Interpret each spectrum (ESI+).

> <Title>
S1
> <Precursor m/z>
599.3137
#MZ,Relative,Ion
599.314,100.0,C25H43N8O9+ (precursor)
246.155,24.1,C9H20N5O3+
158.092,21.3,C6H12N3O2+
229.129,18.3,C9H17N4O3+
225.119,17.4,
354.166,13.4,
175.118,13.0,C6H15N4O2+
197.126,11.9,
102.055,9.5,C4H8NO2+
340.156,8.0,C9H22N7O7+
268.107,6.9,C15H14N3O2+
326.173,6.7,C20H24NO3+
159.074,6.6,
157.103,6.5,
310.181,6.5,
217.119,5.9,
319.156,5.5,C7H23N6O8+
155.088,5.3,
182.079,5.3,
171.111,5.2,
187.109,5.1,C11H13N3+•
232.124,5.1,C18H16+•
-> Ion formula probably C25H43N8O9+. (p = 0.51). It comes off at 150 s.

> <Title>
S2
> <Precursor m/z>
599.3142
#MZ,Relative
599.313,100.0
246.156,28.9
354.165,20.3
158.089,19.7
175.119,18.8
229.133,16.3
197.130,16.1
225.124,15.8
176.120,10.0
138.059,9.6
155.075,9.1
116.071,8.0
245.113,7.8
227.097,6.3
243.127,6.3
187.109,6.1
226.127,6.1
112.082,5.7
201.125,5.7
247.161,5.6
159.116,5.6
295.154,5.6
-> By mass alone: 159.116 C12H15+, 116.071 C5H10NO2+. No formula scored well. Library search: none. It comes off at 151 s.

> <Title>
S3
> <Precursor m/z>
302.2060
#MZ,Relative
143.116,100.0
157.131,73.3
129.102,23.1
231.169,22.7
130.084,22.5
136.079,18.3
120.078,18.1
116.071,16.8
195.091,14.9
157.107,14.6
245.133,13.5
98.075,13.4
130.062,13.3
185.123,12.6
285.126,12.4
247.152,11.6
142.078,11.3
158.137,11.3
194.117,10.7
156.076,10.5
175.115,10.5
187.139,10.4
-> Ion formula probably C14H28N3O4+. A better scan would help confirm this. Some main peaks are unassigned, so the spectrum may be mixed. It comes off at 153 s.

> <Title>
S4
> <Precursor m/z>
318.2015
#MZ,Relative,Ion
159.112,100.0,C7H15N2O2+
173.127,94.7,C8H17N2O2+
114.091,40.7,C6H12NO+
277.129,38.5,
259.118,24.4,
143.116,23.3,C7H15N2O+
128.110,22.1,
156.077,18.2,C6H10N3O2+
302.125,16.7,
120.078,15.4,
116.072,14.7,
160.113,14.1,
174.131,13.1,
201.119,12.8,
232.075,12.8,
158.056,12.4,C5H8N3O3+
231.178,12.3,
110.071,11.9,C5H8N3+
167.074,11.9,
129.103,11.8,
231.073,11.5,
260.122,11.0,
-> C14H28N3O5+; most likely C14H27N3O5 as [M+H]+. No structure assigned. A better scan would help confirm this. (p = 0.76). It comes off at 153 s.
Candidates for C14H27N3O5 [M+H]+, with the chance of each: 0.14 Ser-Leu-Val, CC(C)CC(NC(=O)C(N)CO)C(=O)NC(C(=O)O)C(C)C | 0.07 Leu-Ser-Val, CC(C)CC(N)C(=O)NC(CO)C(=O)NC(C(=O)O)C(C)C | 0.05 Ser-Ile-Val, CCC(C)C(NC(=O)C(N)CO)C(=O)NC(C(=O)O)C(C)C | 0.74 something else

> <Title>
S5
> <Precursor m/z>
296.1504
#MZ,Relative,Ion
162.054,100.0,C9H8NO2+
120.080,84.4,C8H10N+
208.060,68.2,C10H10NO4+ loss of C5H12O
178.085,59.0,C10H12NO2+
161.059,41.3,C10H9O2+
136.075,27.8,C8H10NO+
232.130,22.7,
110.069,22.2,
129.102,21.6,
224.090,19.5,C11H14NO4+ loss of C4H8O
143.050,19.0,
278.140,18.4,
163.057,18.1,
176.071,17.3,C10H10NO2+
119.051,16.8,
149.060,16.5,C9H9O2+
135.114,16.3,
209.057,15.9,
150.080,15.8,
147.046,14.9,
219.097,14.5,
215.109,14.1,
-> C15H22NO5+; most likely C15H21NO5 as [M+H]+. No structure assigned. A better scan would help confirm this. (p = 0.73). It comes off at 156 s.

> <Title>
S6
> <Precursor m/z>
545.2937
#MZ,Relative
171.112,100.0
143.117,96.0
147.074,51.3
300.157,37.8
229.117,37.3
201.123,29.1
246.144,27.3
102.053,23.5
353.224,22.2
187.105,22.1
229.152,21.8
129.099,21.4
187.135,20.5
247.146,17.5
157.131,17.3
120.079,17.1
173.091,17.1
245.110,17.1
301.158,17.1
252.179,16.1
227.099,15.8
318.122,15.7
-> By mass alone: 173.091 C7H13N2O3+, 120.079 C8H10N+. Possible markers: 120.079 (phenylalanine immonium). No formula scored well. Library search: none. It comes off at 156 s.

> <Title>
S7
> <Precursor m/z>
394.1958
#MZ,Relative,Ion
120.080,100.0,C8H10N+
136.077,32.3,
187.144,28.5,C9H19N2O2+
215.136,27.1,
233.163,24.4,C14H21N2O+
116.070,18.2,C5H10NO2+
197.126,16.6,
121.085,16.4,
102.056,13.3,C4H8NO2+
170.112,10.7,
150.059,9.8,
103.054,8.7,C8H7+
110.073,8.6,
227.104,8.6,
205.095,8.0,
352.202,7.7,
133.032,7.5,
182.084,7.3,
196.129,7.1,C6H18N3O4+
145.101,7.0,C11H13+
346.181,7.0,
257.082,7.0,
-> Ion formula probably C19H28N3O6+. (p = 0.54). It comes off at 160 s.

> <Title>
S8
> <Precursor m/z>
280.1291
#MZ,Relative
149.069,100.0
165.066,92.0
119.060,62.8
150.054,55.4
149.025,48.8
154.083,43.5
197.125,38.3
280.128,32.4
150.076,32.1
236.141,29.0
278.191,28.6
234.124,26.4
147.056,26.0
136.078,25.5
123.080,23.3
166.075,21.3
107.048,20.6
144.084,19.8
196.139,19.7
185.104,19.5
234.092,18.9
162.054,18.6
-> Ion formula probably C13H18N3O4+. A better scan would help confirm this. It comes off at 161 s.

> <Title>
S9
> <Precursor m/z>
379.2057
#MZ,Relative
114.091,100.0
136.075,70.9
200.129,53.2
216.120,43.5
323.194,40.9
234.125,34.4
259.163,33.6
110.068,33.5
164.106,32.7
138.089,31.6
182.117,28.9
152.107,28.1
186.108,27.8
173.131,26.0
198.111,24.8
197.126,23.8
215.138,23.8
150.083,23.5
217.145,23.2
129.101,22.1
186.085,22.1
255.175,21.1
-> Ion formula probably C16H31N2O8+. A better scan would help confirm this. It comes off at 161 s.

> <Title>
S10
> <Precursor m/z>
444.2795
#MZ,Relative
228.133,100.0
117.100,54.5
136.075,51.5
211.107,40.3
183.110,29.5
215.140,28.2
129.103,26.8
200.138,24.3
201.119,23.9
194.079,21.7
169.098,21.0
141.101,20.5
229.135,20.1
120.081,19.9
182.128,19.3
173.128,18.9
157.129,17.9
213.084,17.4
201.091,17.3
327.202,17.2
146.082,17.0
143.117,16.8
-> By mass alone: 120.081 C8H10N+. Possible markers: 120.081 (phenylalanine immonium). No formula scored well. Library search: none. It comes off at 164 s.

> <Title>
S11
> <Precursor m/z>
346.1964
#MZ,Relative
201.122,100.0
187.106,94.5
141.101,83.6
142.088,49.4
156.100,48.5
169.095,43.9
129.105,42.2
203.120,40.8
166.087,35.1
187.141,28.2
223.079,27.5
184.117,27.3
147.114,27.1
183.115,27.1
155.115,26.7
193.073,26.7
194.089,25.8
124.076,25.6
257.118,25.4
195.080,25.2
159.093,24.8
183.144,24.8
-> Ion formula probably C15H28N3O6+. Some main peaks are unassigned, so the spectrum may be mixed. It comes off at 166 s.

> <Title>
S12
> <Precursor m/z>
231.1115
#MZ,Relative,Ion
158.095,100.0,C11H12N+ loss of C2H3NO2
143.072,47.9,C10H9N+•
168.080,36.2,C12H10N+ loss of CH5NO2
130.064,23.3,C9H8N+ indolylmethyl (quinolinium)
159.098,23.1,
183.092,22.0,
144.078,19.7,
156.079,16.7,
167.071,13.2,
141.068,11.8,
120.081,11.4,C8H10N+
169.085,11.4,
117.056,11.1,
146.059,9.9,C9H8NO+ loss of C4H7NO
142.064,8.1,C10H8N+ loss of C3H7NO2
115.053,7.8,C9H7+
118.067,7.5,
157.087,7.2,
154.064,6.8,C11H8N+ loss of C2H7NO2
214.085,6.6,C13H12NO2+ loss of NH3
130.041,6.5,
132.078,6.1,
-> [M+H]+ of C13H14N2O2, probably Tetrahydroharman-3-carboxylic acid, CC1NC(C(=O)O)Cc2c1[nH]c1ccccc21. Class: Harmala alkaloids. (p = 0.70). It comes off at 167 s.
Candidates for C13H14N2O2 [M+H]+, with the chance of each: 0.70 Tetrahydroharman-3-carboxylic acid, CC1NC(C(=O)O)Cc2c1[nH]c1ccccc21 | 0.04 CC1c2c([nH]c3ccccc23)CNC1C(=O)O | 0.26 something else

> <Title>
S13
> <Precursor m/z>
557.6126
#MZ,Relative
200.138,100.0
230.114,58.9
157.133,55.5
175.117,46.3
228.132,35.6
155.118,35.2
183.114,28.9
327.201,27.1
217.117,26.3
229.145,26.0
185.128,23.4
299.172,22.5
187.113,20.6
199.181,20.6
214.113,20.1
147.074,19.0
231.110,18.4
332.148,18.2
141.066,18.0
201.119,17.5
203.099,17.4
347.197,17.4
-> By mass alone: 157.133 C8H17N2O+, 155.118 C8H15N2O+, 141.066 C6H9N2O2+. No formula scored well. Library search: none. It comes off at 170 s.

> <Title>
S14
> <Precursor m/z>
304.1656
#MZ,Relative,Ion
159.091,100.0,C10H11N2+
144.102,54.1,C7H14NO2+
132.081,41.0,C9H10N+
144.081,30.7,C10H10N+
188.071,22.5,C11H10NO2+
170.060,20.5,C11H8NO+
129.103,13.4,
130.066,13.3,
146.060,12.6,C9H8NO+
145.104,12.5,
142.066,9.7,
115.054,9.0,C9H7+
118.065,8.3,C8H8N+
160.092,7.7,
287.140,7.5,
210.148,7.2,C12H20NO2+ loss of C4H2N2O
117.056,7.2,
287.243,6.9,
246.130,6.5,
228.165,6.3,
120.081,6.3,C8H10N+
259.141,6.3,
-> Tentatively Val-trp, CC(C)C(N)C(=O)NC(Cc1c[nH]c2ccccc12)C(=O)O or a related isomer (C16H21N3O3, [M+H]+). Class: Carboxylic acids and derivatives. (p = 0.62). It comes off at 171 s.
Candidates for C16H21N3O3 [M+H]+, with the chance of each: 0.21 tryptophylvaline, CC(C)C(NC(=O)C(N)Cc1c[nH]c2ccccc12)C(=O)O | 0.14 Val-trp, CC(C)C(N)C(=O)NC(Cc1c[nH]c2ccccc12)C(=O)O | 0.03 2-(2-aminopentanoylamino)-3-(1H-indol-3-yl)propanoic acid, CCCC(N)C(=O)NC(Cc1c[nH]c2ccccc12)C(=O)O | 0.62 something else

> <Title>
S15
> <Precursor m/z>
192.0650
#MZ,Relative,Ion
128.049,100.0,C9H6N+ loss of CH2O2 + H2O
146.060,92.6,C9H8NO+ loss of CH2O2
147.064,32.5,
132.044,16.0,C8H6NO+ loss of C2H4O2
135.047,11.5,
129.051,11.0,
119.064,6.4,
128.076,6.3,
104.051,5.1,
147.091,5.1,
117.058,5.0,
148.064,4.8,
91.054,4.0,C7H7+
121.971,3.8,
118.064,3.7,
155.037,3.4,
129.092,3.4,
149.083,3.3,
120.016,3.2,
166.054,3.0,
174.050,3.0,
103.067,2.9,
-> C10H10NO3+; most likely C10H9NO3 as [M+H]+. No structure assigned. A better scan would help confirm this. (p = 0.82). It comes off at 171 s.
Candidates for C10H9NO3 [M+H]+, with the chance of each: 0.10 (2-oxo-2,3-dihydro-1H-indol-3-yl)acetic acid, O=C(O)CC1C(O)=Nc2ccccc21 | 0.90 something else

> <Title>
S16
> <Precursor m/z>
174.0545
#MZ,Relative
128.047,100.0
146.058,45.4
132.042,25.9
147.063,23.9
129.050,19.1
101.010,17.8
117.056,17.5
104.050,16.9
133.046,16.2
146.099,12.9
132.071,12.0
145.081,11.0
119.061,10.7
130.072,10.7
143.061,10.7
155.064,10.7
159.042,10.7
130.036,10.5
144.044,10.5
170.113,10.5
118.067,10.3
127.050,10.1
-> Composition C10H8NO2+; not identified further. Some main peaks are unassigned, so the spectrum may be mixed. It comes off at 175 s.

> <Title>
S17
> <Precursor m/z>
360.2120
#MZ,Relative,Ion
197.128,100.0,C10H17N2O2+
201.123,91.9,C9H17N2O3+
243.134,79.6,C11H19N2O4+
132.101,59.9,C6H14NO2+
229.114,46.9,
143.118,46.8,C7H15N2O+
116.071,35.5,
120.080,33.6,C8H10N+
172.114,32.8,
183.109,32.4,
156.096,24.5,
185.165,23.2,
146.059,22.2,C9H8NO+
130.059,21.9,
102.055,19.7,C4H8NO2+
169.136,17.9,
180.098,17.6,C5H14N3O4+
129.065,16.7,C5H9N2O2+
202.127,16.7,
171.115,16.0,
158.116,15.6,
159.084,15.3,
-> Ion formula probably C16H30N3O6+. (p = 0.81). It comes off at 178 s.
Candidates for C16H29N3O6 [M+H]+, with the chance of each: 0.09 Val-Glu-Ile, CCC(C)C(NC(=O)C(CCC(=O)O)NC(=O)C(N)C(C)C)C(=O)O | 0.06 Val-Glu-Leu, CC(C)CC(NC(=O)C(CCC(=O)O)NC(=O)C(N)C(C)C)C(=O)O | 0.03 CCCC(N)C(=O)NC(CCC(=O)O)C(=O)NC(C(=O)O)C(C)CC (in silico) | 0.03 CC(C)CC(NC(=O)C(N)CCC(=O)NC(C(=O)O)C(C)C)C(=O)O (in silico) | 0.79 something else

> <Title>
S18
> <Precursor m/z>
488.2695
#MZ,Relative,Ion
227.082,100.0,C13H11N2O2+
143.117,65.8,C7H15N2O+
317.024,47.0,
215.138,44.8,C10H19N2O3+
245.096,44.5,C18H13O+
136.076,44.3,C8H10NO+
231.099,41.7,C12H13N3O2+•
171.113,41.2,C8H15N2O2+
129.103,38.0,
300.149,32.8,C8H22N5O7+
102.055,32.3,C4H8NO2+
195.081,32.0,C14H11O+
231.164,31.7,
259.092,30.4,C10H15N2O6+
183.113,29.0,C9H15N2O2+
141.062,28.9,
129.064,28.5,
241.083,27.8,C13H11N3O2+•
300.012,27.4,
120.079,26.8,
156.073,26.5,
110.070,24.1,C5H8N3+
-> C21H38N5O8+; most likely C21H37N5O8 as [M+H]+. No structure assigned. A better scan would help confirm this. (p = 0.87). It comes off at 179 s.

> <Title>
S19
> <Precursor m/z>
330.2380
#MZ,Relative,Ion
136.075,100.0,C8H10NO+
185.164,44.4,C10H21N2O+
231.168,14.2,
215.136,11.7,
119.048,11.5,C8H7O+
129.102,11.0,C6H13N2O+
217.154,10.6,C10H21N2O3+
220.000,10.3,
186.167,10.1,
120.081,9.2,C8H10N+
213.160,8.6,C11H21N2O2+
120.052,7.1,
118.087,6.6,C5H12NO2+
173.128,5.7,C8H17N2O2+
187.141,5.5,
116.072,5.4,
224.102,5.4,
253.111,5.2,
197.104,5.1,
283.059,5.0,
107.048,4.9,C7H7O+
130.088,4.9,
-> Ion formula probably C16H32N3O4+. (p = 0.54). It comes off at 181 s.
Candidates for C16H31N3O4 [M+H]+, with the chance of each: 0.15 Leu-Val-Val, CC(C)CC(N)C(=O)NC(C(=O)NC(C(=O)O)C(C)C)C(C)C | 0.08 Ile-Val-Val, CCC(C)C(N)C(=O)NC(C(=O)NC(C(=O)O)C(C)C)C(C)C | 0.05 Val-Ile-Val, CCC(C)C(NC(=O)C(N)C(C)C)C(=O)NC(C(=O)O)C(C)C | 0.04 Val-Val-Ile, CCC(C)C(NC(=O)C(NC(=O)C(N)C(C)C)C(C)C)C(=O)O | 0.68 something else

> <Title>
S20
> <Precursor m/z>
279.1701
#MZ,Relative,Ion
120.081,100.0,C8H10N+
103.054,22.7,C8H7+
121.084,11.0,
149.023,2.7,
104.056,2.4,
-> Tentatively 2-[[(2S)-2-amino-3-phenylpropanoyl]amino]hexanoic acid, CCCCC(NC(=O)C(N)Cc1ccccc1)C(=O)O or a related isomer (C15H22N2O3, [M+H]+). Class: Carboxylic acids and derivatives. (p = 0.52). It comes off at 182 s.

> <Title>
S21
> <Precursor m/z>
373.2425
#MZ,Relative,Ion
196.144,100.0,C10H18N3O+
197.127,90.6,C10H17N2O2+
214.154,57.3,C10H20N3O2+
129.065,52.0,C5H9N2O2+
152.108,42.4,
143.116,40.5,
110.071,39.1,C5H8N3+
169.130,30.2,
120.079,30.1,
136.076,27.1,C8H10NO+
129.103,25.9,
224.140,25.1,C13H20O3+•
203.141,22.4,C12H17N3+•
187.107,20.9,C8H15N2O3+
130.067,19.8,
207.130,19.8,
192.066,19.7,C10H10NO3+
141.066,19.1,C6H9N2O2+
159.118,18.4,
245.085,18.1,
191.116,17.7,C11H15N2O+
103.053,17.6,C8H7+
-> C17H33N4O5+; most likely C17H32N4O5 as [M+H]+. No structure assigned. A better scan would help confirm this. (p = 0.80). It comes off at 185 s.

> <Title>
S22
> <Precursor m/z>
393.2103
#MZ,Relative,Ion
393.210,100.0,C19H29N4O5+ (precursor)
136.075,14.1,C8H10NO+
185.163,9.6,C10H21N2O+
120.081,6.2,C8H10N+
166.087,5.0,
165.055,4.5,C9H9O3+
249.125,4.4,C16H15N3+•
182.081,3.5,C9H12NO3+
279.134,3.2,C14H19N2O4+
276.140,3.0,
137.076,2.9,
123.043,2.9,C7H7O2+
187.107,2.8,C8H15N2O3+
229.153,2.7,C11H21N2O3+
110.069,2.7,
141.104,2.6,
295.168,2.6,C18H21N3O+•
117.102,2.5,C5H13N2O+
183.114,2.4,
246.133,2.3,C11H20NO5+
177.101,2.2,C10H13N2O+
230.128,2.2,C13H16N3O+
-> Ion formula probably C19H29N4O5+. A better scan would help confirm this. (p = 0.71). It comes off at 190 s.

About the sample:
Listed for the study as a whole: Homo sapiens, Rattus norvegicus
Mass spectrometer: maXis
Preparation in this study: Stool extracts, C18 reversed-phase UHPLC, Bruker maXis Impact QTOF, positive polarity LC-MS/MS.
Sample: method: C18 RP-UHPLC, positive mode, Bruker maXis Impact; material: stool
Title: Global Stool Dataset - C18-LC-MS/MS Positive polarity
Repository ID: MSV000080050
